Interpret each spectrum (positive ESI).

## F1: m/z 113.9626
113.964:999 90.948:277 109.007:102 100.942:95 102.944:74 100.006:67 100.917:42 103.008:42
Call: Likely inorganic or metal-containing ion. Elutes at 887 s.

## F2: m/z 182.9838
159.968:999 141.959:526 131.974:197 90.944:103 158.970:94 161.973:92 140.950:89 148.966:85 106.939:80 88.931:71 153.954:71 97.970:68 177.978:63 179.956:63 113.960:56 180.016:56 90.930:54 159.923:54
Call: Likely inorganic or metal-containing ion. Elutes at 889 s.

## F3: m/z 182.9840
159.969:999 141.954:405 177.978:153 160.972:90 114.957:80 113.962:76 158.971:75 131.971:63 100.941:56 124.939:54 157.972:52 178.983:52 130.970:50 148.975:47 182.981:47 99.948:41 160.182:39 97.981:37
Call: Likely inorganic or metal-containing ion. Elutes at 890 s.

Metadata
Organism: Citrus sinensis
Mass spectrometer: maXis 4G
Extract: ethanol (100%)
Material: leaf
Title: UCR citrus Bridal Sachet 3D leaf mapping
Tags: citrus, orange, HLB, greening, leaf
